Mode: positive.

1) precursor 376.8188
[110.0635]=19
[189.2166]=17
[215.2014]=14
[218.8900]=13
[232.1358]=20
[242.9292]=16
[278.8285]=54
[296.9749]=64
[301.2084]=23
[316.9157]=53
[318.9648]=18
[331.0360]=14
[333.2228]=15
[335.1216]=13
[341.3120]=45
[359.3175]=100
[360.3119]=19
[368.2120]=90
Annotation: Reads as inorganic or metal-containing ion. A better scan would help confirm this. Estimated probability 0.75. Retention time: 158 s.

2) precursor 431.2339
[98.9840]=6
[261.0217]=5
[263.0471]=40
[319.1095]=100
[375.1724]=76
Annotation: Losses from the precursor: C4H8 to 375.1724. Formula candidates: C25H36O4P+ (79% of fragment height). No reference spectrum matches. Retention time: 170 s.

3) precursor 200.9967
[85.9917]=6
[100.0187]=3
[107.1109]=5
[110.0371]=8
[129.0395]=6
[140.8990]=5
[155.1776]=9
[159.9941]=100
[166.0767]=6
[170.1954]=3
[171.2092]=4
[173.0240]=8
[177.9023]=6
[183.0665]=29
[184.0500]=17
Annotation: Reads as inorganic or metal-containing ion. A better scan would help confirm this. Estimated probability 0.76. Retention time: 23 s.

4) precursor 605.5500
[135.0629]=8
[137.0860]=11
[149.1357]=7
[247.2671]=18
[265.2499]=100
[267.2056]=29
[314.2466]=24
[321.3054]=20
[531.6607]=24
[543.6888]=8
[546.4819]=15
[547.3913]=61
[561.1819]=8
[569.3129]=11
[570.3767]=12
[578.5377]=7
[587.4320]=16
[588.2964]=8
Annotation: Tentative composition C39H73O4+. A better scan would help confirm this. Retention time: 350 s.

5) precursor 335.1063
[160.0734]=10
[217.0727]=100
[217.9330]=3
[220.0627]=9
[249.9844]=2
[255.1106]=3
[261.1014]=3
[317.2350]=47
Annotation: [M+H]+ of C16H18N2O4S; a weak lead is Penicillin G, CC1(C)SC2C(NC(=O)Cc3ccccc3)C(=O)N2C1C(=O)O or something close to it. A better scan would help confirm this. Estimated probability 0.67. Retention time: 161 s.
Peak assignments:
217.0727 C12H11NO3+•
Ranked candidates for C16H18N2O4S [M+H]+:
Penicillin G, CC1(C)SC2C(NC(=O)Cc3ccccc3)C(=O)N2C1C(=O)O 0.67
benzylpenicillenic acid, CC(C)(S)C(NC=C1N=C(Cc2ccccc2)OC1=O)C(=O)O 0.03
something else 0.30

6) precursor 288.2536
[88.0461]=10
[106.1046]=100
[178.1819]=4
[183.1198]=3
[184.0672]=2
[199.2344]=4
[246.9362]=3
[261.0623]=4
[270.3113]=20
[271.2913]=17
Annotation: Tentative composition C16H34NO3+. A better scan would help confirm this. Much of the strong signal is not assigned to this ion. Retention time: 158 s.

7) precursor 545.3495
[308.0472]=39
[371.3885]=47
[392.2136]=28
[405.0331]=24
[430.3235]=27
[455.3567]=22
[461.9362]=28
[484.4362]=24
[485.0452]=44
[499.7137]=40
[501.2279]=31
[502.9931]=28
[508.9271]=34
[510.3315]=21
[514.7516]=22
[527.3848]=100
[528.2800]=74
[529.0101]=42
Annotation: Tentative composition C31H50N2O4P+. This ion alone may not settle the call. Much of the strong signal is not assigned to this ion. Retention time: 285 s.

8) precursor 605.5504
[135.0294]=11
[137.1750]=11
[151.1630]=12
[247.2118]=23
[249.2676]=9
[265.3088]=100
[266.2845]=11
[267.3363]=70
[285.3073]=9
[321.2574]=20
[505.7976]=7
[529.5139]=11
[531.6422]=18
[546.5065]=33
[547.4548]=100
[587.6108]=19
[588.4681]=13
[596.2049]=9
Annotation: The ion is C39H73O4+. A better scan would help confirm this. Retention time: 411 s.

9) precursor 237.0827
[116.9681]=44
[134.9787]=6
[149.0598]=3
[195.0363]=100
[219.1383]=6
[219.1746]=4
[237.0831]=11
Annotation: Probably not a sample metabolite as such: calcium adduct ion, CaC8H21O3S+. Estimated probability 0.93. Retention time: 416 s.

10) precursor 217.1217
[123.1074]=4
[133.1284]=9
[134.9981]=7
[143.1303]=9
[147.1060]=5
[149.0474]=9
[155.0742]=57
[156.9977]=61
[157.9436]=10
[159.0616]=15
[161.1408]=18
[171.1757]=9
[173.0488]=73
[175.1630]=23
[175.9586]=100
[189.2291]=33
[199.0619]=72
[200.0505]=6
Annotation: Tentative composition C14H17O2+. A better scan would help confirm this. Much of the strong signal is not assigned to this ion. Retention time: 453 s.

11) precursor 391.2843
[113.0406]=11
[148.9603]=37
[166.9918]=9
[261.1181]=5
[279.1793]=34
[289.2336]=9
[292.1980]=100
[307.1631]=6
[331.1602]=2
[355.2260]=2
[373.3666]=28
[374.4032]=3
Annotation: Tentative composition C24H39O4+. A better scan would help confirm this. Much of the strong signal is not assigned to this ion. Retention time: 337 s.

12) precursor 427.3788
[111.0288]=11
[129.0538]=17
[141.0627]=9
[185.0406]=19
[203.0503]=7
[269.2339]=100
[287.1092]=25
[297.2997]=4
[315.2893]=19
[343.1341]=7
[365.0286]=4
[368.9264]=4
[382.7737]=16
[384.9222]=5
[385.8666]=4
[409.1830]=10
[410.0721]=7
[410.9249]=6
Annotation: Tentative composition C26H51O4+. A better scan would help confirm this. Much of the strong signal is not assigned to this ion. Retention time: 43 s.

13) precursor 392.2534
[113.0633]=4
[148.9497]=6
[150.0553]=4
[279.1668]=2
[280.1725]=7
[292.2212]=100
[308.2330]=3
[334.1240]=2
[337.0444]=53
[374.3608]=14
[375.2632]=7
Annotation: The ion is C21H34N3O4+. A better scan would help confirm this. Retention time: 402 s.

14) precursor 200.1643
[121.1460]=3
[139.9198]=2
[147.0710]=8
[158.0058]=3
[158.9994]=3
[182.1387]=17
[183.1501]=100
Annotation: Tentative composition C11H22NO2+. Much of the strong signal is not assigned to this ion. Retention time: 304 s.

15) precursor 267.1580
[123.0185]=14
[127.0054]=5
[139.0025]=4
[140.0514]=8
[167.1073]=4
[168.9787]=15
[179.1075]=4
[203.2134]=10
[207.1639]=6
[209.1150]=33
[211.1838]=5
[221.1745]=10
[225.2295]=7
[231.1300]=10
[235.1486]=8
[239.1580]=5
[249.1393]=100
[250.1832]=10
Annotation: The ion is C15H23O4+. A better scan would help confirm this. Much of the strong signal is not assigned to this ion. Retention time: 310 s.

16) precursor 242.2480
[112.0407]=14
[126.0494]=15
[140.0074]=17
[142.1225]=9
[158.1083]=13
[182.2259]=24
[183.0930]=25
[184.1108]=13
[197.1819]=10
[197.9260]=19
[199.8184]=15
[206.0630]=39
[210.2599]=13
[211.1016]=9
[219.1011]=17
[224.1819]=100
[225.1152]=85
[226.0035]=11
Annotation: By mass alone: 142.1225 C8H16NO+. Formula: undetermined. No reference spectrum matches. Retention time: 223 s.

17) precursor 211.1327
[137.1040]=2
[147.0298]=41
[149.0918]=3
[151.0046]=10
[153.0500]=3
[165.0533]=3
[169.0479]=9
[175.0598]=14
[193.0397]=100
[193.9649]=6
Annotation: The ion is C12H19O3+. A better scan would help confirm this. Much of the strong signal is not assigned to this ion. Retention time: 274 s.

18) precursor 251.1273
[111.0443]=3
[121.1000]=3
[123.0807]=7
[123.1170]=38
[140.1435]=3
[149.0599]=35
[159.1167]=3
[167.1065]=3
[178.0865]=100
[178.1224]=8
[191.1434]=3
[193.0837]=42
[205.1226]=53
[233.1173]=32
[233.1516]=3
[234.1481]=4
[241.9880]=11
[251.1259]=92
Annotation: Losses from the precursor: H2O to 233.1173, CH2O2 to 205.1226. By mass alone: 123.1170 C9H15+, 123.0807 C8H11O+. Formula: undetermined. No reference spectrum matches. Retention time: 240 s.

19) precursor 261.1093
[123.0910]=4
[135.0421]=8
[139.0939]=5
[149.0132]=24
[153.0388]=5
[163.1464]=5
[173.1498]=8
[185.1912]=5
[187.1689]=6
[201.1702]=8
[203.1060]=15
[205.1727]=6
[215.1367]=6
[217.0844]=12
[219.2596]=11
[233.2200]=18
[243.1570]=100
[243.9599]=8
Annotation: Tentative composition C13H18NaO4+. A better scan would help confirm this. Much of the strong signal is not assigned to this ion. Retention time: 381 s.

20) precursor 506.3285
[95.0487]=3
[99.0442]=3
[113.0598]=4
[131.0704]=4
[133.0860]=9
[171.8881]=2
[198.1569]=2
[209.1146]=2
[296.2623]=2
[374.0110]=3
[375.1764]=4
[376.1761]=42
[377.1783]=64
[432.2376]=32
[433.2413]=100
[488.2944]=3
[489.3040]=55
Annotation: Losses from the precursor: NH3 to 489.3040. Formula candidates: C29H48NO4S+ (59% of fragment height); C23H49NNaO9+ (62% of fragment height). Under C29H48NO4S+: fragment formulas: 489.3040 C29H45O4S+, 433.2413 C25H37O4S+, 377.1783 C21H29O4S+. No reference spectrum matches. Retention time: 185 s.

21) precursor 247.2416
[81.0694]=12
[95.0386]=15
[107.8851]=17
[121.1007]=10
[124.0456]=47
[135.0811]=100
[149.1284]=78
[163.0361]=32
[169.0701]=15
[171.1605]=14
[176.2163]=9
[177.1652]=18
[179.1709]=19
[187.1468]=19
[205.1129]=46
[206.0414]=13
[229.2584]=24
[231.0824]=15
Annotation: Tentative composition C18H31+. Possibly formed in the source. Much of the strong signal is not assigned to this ion. Retention time: 139 s.

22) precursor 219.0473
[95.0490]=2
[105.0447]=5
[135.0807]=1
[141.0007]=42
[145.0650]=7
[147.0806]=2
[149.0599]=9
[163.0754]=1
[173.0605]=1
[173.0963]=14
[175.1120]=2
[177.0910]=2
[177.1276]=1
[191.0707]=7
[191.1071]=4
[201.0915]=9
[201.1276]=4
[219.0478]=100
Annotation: Likely Diphenylsulfone, O=S(=O)(c1ccccc1)c1ccccc1 (C12H10O2S, [M+H]+). Likely class: Benzene and substituted derivatives. Estimated probability 0.89. Retention time: 364 s.
Peak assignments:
219.0478 precursor
149.0599 C9H9O2+ (loss of C3H2S)
147.0806 C10H11O+ (loss of C2OS)
145.0650 C10H9O+ (loss of C2H2OS)
141.0007 C6H5O2S+ (loss of C6H6)
95.0490 C6H7O+
Ranked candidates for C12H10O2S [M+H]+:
Diphenylsulfone, O=S(=O)(c1ccccc1)c1ccccc1 0.89
something else 0.11

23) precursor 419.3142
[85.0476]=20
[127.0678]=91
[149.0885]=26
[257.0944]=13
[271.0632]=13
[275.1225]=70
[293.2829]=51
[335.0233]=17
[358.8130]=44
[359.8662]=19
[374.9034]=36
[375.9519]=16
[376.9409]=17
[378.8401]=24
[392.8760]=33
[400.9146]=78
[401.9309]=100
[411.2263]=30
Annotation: Tentative composition C26H43O4+. Much of the strong signal is not assigned to this ion. Retention time: 47 s.

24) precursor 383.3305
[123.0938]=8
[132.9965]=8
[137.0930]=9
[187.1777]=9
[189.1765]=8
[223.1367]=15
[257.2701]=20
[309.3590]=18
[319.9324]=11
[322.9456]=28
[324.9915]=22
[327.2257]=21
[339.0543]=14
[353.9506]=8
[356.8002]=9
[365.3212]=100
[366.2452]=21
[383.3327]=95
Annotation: Tentative composition C27H43O+. Retention time: 101 s.

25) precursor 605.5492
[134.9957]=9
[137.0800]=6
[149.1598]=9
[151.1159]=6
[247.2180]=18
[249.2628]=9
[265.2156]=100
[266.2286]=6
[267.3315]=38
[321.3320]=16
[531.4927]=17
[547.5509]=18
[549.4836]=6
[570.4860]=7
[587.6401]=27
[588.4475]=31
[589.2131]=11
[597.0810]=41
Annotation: The ion is C39H73O4+. A better scan would help confirm this. Retention time: 181 s.

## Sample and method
Sample origin: Homo sapiens
Instrument: LTQ Orbitrap Velos
This injection: treatment: MERS-CoV expressing RFP infection; time: 24 hours; material: Calu-3 2B4 cells; method: lipidomics, positive mode
Project: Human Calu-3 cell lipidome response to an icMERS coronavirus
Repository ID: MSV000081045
